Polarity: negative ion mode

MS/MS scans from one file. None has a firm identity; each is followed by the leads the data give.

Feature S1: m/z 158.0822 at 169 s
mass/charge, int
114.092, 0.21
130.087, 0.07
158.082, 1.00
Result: Likely formula C7H13NO3 ([M-H]-, ion C7H12NO3-). Likely class: Carboxylic acids and derivatives.
Chance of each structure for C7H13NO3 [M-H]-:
2-formamido-4-methylpentanoic acid, CC(C)CC(NC=O)C(=O)O: 19%
2-formamido-3-methylpentanoic acid, CCC(C)C(NC=O)C(=O)O: 10%
3-amino-5-methyl-2-oxohexanoic acid, CC(C)CC(N)C(=O)C(=O)O: 9%
2-[formyl(methyl)amino]pentanoic acid, CCCC(C(=O)O)N(C)C=O: 5%
none of these: 57%
Annotated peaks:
158.082 C7H12NO3- (precursor)
130.087 C6H12NO2- (CO lost)
114.092 C6H12NO- (CO2 lost)

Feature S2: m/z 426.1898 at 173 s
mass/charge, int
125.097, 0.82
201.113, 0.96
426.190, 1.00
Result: A weak lead: LPC 9:1;O2, C17H34NO9P, [M-H]-.
Annotated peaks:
426.190 C17H33NO9P- (precursor)
201.113 C10H17O4-
125.097 C8H13O-

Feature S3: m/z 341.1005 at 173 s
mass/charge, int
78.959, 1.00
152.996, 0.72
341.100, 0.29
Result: A weak lead: LPA 9:1;O2, C12H23O9P, [M-H]-.
Annotated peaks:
341.100 C12H22O9P- (precursor)
152.996 C3H6O5P-
78.959 O3P-

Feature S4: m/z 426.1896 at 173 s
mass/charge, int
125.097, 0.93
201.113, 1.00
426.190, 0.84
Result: A weak lead: LPC 9:1;O2, C17H34NO9P, [M-H]-.
Annotated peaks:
426.190 C17H33NO9P- (precursor)
201.113 C10H17O4-
125.097 C8H13O-

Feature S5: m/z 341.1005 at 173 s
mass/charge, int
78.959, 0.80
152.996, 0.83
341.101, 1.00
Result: A weak lead: LPA 9:1;O2, C12H23O9P, [M-H]-.
Annotated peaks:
341.101 C12H22O9P- (precursor)
152.996 C3H6O5P-
78.959 O3P-

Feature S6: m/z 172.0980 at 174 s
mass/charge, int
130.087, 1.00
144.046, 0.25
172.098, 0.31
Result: Tentatively N-acetyl-l-leucine, CC(=O)NC(CC(C)C)C(=O)O or a related isomer (C8H15NO3, [M-H]-). Likely class: Carboxylic acids and derivatives.
Chance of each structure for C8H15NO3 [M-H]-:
N-acetyl-l-leucine, CC(=O)NC(CC(C)C)C(=O)O: 51%
N-Acetyl-allo-isoleucine, CCC(C)C(NC(C)=O)C(=O)O: 19%
none of these: 30%
Annotated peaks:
172.098 C8H14NO3- (precursor)
130.087 C6H12NO2- (C2H2O lost)

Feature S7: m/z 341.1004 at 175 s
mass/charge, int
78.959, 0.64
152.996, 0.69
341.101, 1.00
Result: A weak lead: LPA 9:1;O2, C12H23O9P, [M-H]-.
Annotated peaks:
341.101 C12H22O9P- (precursor)
152.996 C3H6O5P-
78.959 O3P-

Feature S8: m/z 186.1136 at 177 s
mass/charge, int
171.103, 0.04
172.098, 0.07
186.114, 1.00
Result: Likely formula C9H17NO3 ([M-H]-, ion C9H16NO3-).
Annotated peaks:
186.114 C9H16NO3- (precursor)
172.098 C8H14NO3- (CH2 lost)

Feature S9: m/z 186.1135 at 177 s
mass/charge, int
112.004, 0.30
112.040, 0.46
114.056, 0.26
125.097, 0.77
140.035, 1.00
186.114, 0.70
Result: Best ion formula, uncertain: C9H16NO3-.
Annotated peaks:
186.114 C9H16NO3- (precursor)
125.097 C8H13O- (CH3NO2 lost)
114.056 C5H8NO2- (C4H8O lost)
112.040 C5H6NO2- (C4H10O lost)

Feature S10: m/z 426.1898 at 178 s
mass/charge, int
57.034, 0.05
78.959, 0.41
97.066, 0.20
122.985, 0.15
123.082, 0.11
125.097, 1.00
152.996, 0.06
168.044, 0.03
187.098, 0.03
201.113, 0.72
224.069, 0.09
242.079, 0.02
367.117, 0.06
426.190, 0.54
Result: A weak lead: LPC 9:1;O2, C17H34NO9P, [M-H]-.
Annotated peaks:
426.190 C17H33NO9P- (precursor)
367.117 C14H24O9P- (C3H9N lost)
224.069 C7H15NO5P-
201.113 C10H17O4-
152.996 C3H6O5P-
125.097 C8H13O-
123.082 C8H11O-
122.985 C2H4O4P-
97.066 C6H9O-
78.959 O3P-
57.034 C3H5O-

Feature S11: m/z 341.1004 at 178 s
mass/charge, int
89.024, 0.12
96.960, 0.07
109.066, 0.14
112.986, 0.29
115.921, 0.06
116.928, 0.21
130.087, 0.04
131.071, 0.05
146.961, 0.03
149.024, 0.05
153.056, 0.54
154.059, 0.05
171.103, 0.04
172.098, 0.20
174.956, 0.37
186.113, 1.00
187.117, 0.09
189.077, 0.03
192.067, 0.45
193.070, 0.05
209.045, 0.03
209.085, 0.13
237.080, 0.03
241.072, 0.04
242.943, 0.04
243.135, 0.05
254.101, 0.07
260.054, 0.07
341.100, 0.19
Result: The ion is C12H22O9P-. A better scan would help confirm this. Some main peaks are unassigned, so the spectrum may be mixed.

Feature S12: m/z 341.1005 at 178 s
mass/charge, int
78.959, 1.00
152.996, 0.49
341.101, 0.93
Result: A weak lead: LPA 9:1;O2, C12H23O9P, [M-H]-.
Annotated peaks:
341.101 C12H22O9P- (precursor)
152.996 C3H6O5P-
78.959 O3P-

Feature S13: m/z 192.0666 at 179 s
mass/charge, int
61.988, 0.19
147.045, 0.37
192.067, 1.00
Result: The ion is C10H10NO3-.
Annotated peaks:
192.067 C10H10NO3- (precursor)
147.045 C9H7O2- (CH3NO lost)

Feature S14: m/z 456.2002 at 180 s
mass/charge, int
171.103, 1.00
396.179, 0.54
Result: A weak lead: LPC 9:1;O, C17H34NO8P, [M+HCOO]-.
Annotated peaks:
396.179 C16H31NO8P- (C2H4O2 lost)
171.103 C9H15O3-

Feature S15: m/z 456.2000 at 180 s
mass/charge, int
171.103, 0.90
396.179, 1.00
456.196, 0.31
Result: A weak lead: LPC 9:1;O, C17H34NO8P, [M+HCOO]-.
Annotated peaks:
456.196 C18H35NO10P- (precursor)
396.179 C16H31NO8P- (C2H4O2 lost)
171.103 C9H15O3-

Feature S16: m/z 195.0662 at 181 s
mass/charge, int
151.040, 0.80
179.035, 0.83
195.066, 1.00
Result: Likely formula C10H12O4 ([M-H]-, ion C10H11O4-).
Annotated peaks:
195.066 C10H11O4- (precursor)
179.035 C9H7O4- (CH4 lost)
151.040 C8H7O3- (C2H4O lost)
